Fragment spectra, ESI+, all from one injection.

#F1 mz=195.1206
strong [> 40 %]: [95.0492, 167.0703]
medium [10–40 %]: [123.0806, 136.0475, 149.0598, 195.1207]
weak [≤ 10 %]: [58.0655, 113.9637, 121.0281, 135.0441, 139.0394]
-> Precursor loses C3H9N to 136.0475. No formula scored well. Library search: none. Retention time: 5.6 min.

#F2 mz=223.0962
strong [> 40 %]: [149.0230 [C8H5O3+ (C4H10O lost)]]
medium [10–40 %]: [57.0703 [C4H9+ (C8H6O4 lost)], 207.0305]
weak [≤ 10 %]: [97.8610]
-> Tentatively Monobutyl phthalate, CCCCOC(=O)c1ccccc1C(=O)O or a related isomer (C12H14O4, [M+H]+). Class: Benzene and substituted derivatives. Retention time: 6.8 min.
Structure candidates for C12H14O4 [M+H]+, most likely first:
- 49% Monobutyl phthalate, CCCCOC(=O)c1ccccc1C(=O)O
- 14% Diethyl phthalate, CCOC(=O)c1ccccc1C(=O)OCC
- 37% none of these

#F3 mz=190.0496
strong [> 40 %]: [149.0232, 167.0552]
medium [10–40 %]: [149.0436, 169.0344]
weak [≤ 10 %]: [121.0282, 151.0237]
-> Ion formula probably C10H8NO3+. Much of the strong signal is not assigned to this ion. Retention time: 6.8 min.

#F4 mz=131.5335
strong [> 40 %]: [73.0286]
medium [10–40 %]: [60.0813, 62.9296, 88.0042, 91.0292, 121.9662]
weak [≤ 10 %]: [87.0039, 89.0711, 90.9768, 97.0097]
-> No formula scored well. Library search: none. Retention time: 8.3 min.

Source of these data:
Instrument: Q Exactive
Run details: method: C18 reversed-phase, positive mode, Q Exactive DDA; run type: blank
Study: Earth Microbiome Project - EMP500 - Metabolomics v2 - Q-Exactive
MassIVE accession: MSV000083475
